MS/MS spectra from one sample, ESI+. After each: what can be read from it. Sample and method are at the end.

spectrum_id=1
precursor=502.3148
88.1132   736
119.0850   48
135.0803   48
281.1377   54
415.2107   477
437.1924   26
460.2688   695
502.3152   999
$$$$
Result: Precursor loses C3H6 to 460.2688. Low-mass fragments fit 119.0850 C9H11+. Retention 35 s.

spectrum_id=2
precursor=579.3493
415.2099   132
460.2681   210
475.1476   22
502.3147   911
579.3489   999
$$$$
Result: Ion formula probably C27H56KO10+. Another ion of the same compound would help confirm this. Retention 35 s.

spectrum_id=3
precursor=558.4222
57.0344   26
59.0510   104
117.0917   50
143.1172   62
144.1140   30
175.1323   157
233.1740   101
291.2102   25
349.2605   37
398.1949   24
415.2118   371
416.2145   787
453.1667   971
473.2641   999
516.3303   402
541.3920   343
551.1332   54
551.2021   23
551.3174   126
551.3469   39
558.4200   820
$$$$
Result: Ion formula probably C27H60NO10+. A better scan would help confirm this. Much of the strong signal is not assigned to this ion. Retention 38 s.

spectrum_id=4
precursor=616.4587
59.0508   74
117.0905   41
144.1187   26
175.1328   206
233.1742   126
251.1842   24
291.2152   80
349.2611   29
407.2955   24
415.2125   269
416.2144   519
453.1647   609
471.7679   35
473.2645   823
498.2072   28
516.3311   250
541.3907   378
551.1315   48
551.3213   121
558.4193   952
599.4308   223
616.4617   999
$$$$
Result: Ion formula probably C30H66NO11+. Retention 38 s.

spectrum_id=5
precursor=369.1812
55.0562   34
83.0506   81
128.0618   35
129.0712   33
133.0650   23
147.0807   21
147.1155   29
175.0164   92
227.0460   55 = C12H7N2O3+ (loss of C9H18O)
257.0571   139
312.1377   26
313.1195   999 = C17H17N2O4+ (loss of C4H8)
352.2787   24
369.1828   626 = C21H25N2O4+ precursor
$$$$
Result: Likely formula C21H24N2O4 ([M+H]+, ion C21H25N2O4+). A better scan would help confirm this. Retention 50 s.

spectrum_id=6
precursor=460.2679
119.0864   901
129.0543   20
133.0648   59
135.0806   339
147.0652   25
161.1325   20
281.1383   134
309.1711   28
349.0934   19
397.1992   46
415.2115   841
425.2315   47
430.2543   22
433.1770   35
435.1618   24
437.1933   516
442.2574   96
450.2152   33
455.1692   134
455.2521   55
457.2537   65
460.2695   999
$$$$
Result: Precursor loses H2O to 442.2574, C2H7N to 415.2115. Low-mass fragments fit 135.0806 C9H11O+, 119.0864 C9H11+. Retention 59 s.

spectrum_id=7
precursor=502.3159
88.1128   246 = C5H14N+
119.0850   542 = C9H11+
133.0652   44 = C9H9O+
133.1004   41 = C10H13+
135.0805   96 = C9H11O+
161.1315   176 = C12H17+
261.1096   122
263.1267   178 = C15H19O4+
281.1386   70 = C15H21O5+
403.3539   44
415.2128   398 = C24H31O6+ (loss of C5H13N)
431.3557   59
437.1925   115
439.2477   62 = C27H35O5+ (loss of C2H9NO)
455.1700   77
457.2545   167
460.2687   420 = C26H38NO6+ (loss of C3H6)
467.3720   81
473.2638   387
484.3013   84
486.2951   79 = C29H42O6+•
502.3158   999 = C29H44NO6+ precursor
$$$$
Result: Ion formula probably C29H44NO6+. Retention 59 s.

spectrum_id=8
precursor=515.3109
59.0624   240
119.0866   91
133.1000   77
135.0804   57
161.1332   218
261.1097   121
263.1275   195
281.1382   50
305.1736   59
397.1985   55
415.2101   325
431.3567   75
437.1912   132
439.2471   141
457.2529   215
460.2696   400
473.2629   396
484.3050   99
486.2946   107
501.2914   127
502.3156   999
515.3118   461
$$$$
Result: Precursor loses C3H6 to 473.2629. Low-mass fragments fit 161.1332 C12H17+. Retention 60 s.

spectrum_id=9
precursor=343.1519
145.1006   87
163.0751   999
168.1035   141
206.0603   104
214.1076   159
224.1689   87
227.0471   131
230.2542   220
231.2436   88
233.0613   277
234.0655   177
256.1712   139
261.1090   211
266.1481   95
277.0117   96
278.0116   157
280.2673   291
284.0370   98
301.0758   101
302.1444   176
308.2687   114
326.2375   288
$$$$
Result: Ion formula probably C20H23O5+. A better scan would help confirm this. Retention 64 s.

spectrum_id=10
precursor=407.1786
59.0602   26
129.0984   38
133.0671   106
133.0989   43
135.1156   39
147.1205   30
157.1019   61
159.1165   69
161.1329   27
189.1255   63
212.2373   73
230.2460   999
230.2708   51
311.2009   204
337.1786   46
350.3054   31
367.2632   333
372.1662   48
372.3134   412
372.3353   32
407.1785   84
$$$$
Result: Low-mass fragments fit 159.1165 C12H15+, 157.1019 C12H13+. Retention 66 s.

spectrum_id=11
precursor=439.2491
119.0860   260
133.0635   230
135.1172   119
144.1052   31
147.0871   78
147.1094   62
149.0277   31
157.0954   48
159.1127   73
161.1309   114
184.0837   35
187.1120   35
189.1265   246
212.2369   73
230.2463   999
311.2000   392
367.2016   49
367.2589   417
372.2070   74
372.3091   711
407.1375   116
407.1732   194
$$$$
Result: Low-mass fragments fit 135.1172 C10H15+, 119.0860 C9H11+. Retention 66 s.

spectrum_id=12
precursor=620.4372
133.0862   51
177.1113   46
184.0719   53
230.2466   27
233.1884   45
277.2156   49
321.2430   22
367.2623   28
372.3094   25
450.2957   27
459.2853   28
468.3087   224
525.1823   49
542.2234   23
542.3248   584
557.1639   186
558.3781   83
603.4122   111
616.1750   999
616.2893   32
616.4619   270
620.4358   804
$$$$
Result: Ion formula probably C32H62NO10+. A better scan would help confirm this. Much of the strong signal is not assigned to this ion. Retention 67 s.

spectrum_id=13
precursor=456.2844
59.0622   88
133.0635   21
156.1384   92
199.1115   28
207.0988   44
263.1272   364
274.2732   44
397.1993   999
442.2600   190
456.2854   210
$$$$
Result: Low-mass fragments fit 156.1384 C9H18NO+. Tentative formulas, best first: C26H38N3O4+ (66% of fragment height). Retention 69 s.

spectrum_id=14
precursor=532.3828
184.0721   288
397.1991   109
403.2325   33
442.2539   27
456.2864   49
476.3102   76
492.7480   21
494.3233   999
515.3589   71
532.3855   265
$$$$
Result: Ion formula probably C28H54NO8+. Much of the strong signal is not assigned to this ion. Retention 70 s.

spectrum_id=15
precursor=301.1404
121.0276   85 = C7H5O2+ (loss of C9H17NaO2)
149.0231   999 = C8H5O3+ (loss of C8H17NaO)
191.0723   213
198.9863   96
209.0821   25
301.1425   668 = C16H22NaO4+ precursor
$$$$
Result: Likely formula C16H22O4 ([M+Na]+, ion C16H22NaO4+). Class: Benzene and substituted derivatives. Another ion of the same compound would help confirm this. Retention 71 s.

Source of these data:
Organism: Homo sapiens
Study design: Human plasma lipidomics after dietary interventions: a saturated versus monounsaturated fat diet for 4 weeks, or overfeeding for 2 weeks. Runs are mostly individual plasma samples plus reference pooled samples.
This injection: material: plasma
Title: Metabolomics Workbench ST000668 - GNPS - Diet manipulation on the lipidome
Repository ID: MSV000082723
